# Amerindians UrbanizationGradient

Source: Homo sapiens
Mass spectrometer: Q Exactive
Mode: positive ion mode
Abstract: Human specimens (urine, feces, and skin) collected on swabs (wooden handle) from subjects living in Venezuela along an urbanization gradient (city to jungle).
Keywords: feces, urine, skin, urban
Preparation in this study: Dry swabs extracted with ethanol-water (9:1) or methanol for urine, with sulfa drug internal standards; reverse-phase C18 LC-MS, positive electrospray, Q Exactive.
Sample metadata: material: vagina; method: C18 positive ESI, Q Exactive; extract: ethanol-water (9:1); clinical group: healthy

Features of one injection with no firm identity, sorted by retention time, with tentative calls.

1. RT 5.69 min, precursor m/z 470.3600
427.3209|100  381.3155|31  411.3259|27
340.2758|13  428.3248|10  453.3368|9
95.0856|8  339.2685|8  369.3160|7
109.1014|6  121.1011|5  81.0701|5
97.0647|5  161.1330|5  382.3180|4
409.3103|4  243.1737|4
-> Ranked ion formulas (unconfirmed): C30H48NO3+ (score 0.55, explains 92%); C28H49NNaO3+ (score 0.10, explains 92%). Assuming C30H48NO3+: fragment formulas: 453.3368 C30H45O3+, 427.3209 C28H43O3+, 411.3259 C28H43O2+, 409.3103 C28H41O2+, 381.3155 C27H41O+, 369.3160 C26H41O+, 339.2685 C24H35O+, 243.1737 C17H23O+, 161.1330 C12H17+, 109.1014 C8H13+, 97.0647 C6H9O+, 95.0856 C7H11+, 81.0701 C6H9+. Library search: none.

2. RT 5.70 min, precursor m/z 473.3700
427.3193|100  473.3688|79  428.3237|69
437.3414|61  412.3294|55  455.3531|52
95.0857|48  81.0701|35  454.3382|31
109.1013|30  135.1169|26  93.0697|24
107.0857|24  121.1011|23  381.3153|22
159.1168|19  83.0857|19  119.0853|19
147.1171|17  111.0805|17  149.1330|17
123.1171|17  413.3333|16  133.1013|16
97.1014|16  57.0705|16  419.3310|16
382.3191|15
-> Low-mass fragments fit 159.1168 C12H15+, 149.1330 C11H17+, 147.1171 C11H15+, 135.1169 C10H15+, 133.1013 C10H13+, 123.1171 C9H15+, 119.0853 C9H11+, 109.1013 C8H13+, 107.0857 C8H11+, 97.1014 C7H13+, 95.0857 C7H11+, 93.0697 C7H9+, 83.0857 C6H11+, 81.0701 C6H9+, 57.0705 C4H9+. Formula: undetermined. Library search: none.

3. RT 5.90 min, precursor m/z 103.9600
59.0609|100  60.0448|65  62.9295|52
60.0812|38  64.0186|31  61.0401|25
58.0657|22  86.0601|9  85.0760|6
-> Formula: undetermined. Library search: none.

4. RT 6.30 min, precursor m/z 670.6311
119.0855|100(C9H11+)  282.2790|49(C18H36NO+)  60.0448|48(C2H6NO+)
264.2683|26(C18H34N+)  59.0496|23(C3H7O+)  57.0340|17(C3H5O+)
652.6270|17(C41H82NO4+ (loss of H2O))  300.2890|13(C18H38NO2+)  81.0700|12(C6H9+)
95.0855|9(C7H11+)  157.1226|5(C9H17O2+)  99.0807|5(C6H11O+)
653.6331|5  71.0858|5(C5H11+)  252.2674|4(C17H34N+)
86.0599|4(C4H8NO+)
-> Ion C41H84NO5+, likely [M+H]+ of C41H83NO5; structure open. A better scan would help confirm this.

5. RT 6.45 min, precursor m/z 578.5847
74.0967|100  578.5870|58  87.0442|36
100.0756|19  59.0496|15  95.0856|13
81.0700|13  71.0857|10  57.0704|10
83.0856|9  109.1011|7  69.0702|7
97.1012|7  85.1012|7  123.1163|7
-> Ranked ion formulas (unconfirmed): C38H76NO2+ (score 0.73, explains 98%). Assuming C38H76NO2+: main product ions: 123.1163 C9H15+, 109.1011 C8H13+, 100.0756 C5H10NO+, 97.1012 C7H13+, 95.0856 C7H11+, 87.0442 C4H7O2+, 85.1012 C6H13+, 83.0856 C6H11+, 81.0700 C6H9+, 74.0967 C4H12N+, 71.0857 C5H11+, 69.0702 C5H9+, 59.0496 C3H7O+, 57.0704 C4H9+. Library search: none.

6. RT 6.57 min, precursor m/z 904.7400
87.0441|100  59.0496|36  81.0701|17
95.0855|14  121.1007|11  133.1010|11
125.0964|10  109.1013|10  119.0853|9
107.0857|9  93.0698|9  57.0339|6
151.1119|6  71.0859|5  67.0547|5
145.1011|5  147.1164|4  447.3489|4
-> Low-mass fragments fit 133.1010 C10H13+, 125.0964 C8H13O+, 119.0853 C9H11+, 109.1013 C8H13+, 107.0857 C8H11+, 95.0855 C7H11+, 93.0698 C7H9+, 87.0441 C4H7O2+, 81.0701 C6H9+, 71.0859 C5H11+, 59.0496 C3H7O+, 57.0339 C3H5O+. Formula: undetermined. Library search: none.

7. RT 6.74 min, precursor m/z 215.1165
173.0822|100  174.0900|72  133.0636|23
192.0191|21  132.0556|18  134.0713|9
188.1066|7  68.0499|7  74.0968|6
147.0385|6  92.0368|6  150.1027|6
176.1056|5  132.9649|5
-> Low-mass fragments fit 74.0968 C4H12N+, 68.0499 C4H6N+. Formula: undetermined. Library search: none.

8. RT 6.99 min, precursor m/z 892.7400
73.0651|100(C4H9O+)  145.1223|39(C8H17O2+)  55.0548|21(C4H7+)
100.0886|12  136.1171|10  151.1119|8(C10H15O+)
95.0857|8(C7H11+)  81.0701|7(C6H9+)  57.0704|6(C4H9+)
163.1118|6(C11H15O+)  107.0855|5(C8H11+)  74.0685|5
119.0855|5(C9H11+)  133.1007|5(C10H13+)  109.1013|4(C8H13+)
-> Tentative composition C57H98NO6+.

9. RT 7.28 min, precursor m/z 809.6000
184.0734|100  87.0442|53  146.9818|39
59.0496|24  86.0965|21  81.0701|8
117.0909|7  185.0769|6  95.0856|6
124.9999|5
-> Low-mass fragments fit 95.0856 C7H11+, 87.0442 C4H7O2+, 86.0965 C5H12N+, 81.0701 C6H9+, 59.0496 C3H7O+. Formula: undetermined. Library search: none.

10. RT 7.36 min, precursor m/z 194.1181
194.1173|100(precursor)  135.0441|44(C8H7O2+ (loss of C3H9N))  135.1168|15(C10H15+ (loss of CHNO2))
58.0657|14(C3H8N+)  89.0597|13  136.0869|8
93.0700|4(C7H9+)  110.0712|4  151.0977|4
152.1434|3  177.1130|3  83.0606|3
85.0761|2  107.0857|2(C8H11+ (loss of C3H5NO2))  153.1129|2
176.0823|2  133.0867|2  111.0916|2
84.0806|2(C5H10N+)  72.8981|2
-> Tentative composition C11H16NO2+. A better scan would help confirm this.

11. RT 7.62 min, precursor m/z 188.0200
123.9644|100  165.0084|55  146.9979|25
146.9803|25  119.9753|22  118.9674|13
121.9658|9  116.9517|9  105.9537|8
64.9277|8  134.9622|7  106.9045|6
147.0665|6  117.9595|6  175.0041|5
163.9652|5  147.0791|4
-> Likely inorganic or metal-containing ion.

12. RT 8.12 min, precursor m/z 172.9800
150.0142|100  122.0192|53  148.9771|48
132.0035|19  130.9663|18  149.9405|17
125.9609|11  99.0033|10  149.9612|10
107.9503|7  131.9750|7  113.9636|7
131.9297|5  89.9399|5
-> Likely inorganic or metal-containing ion.
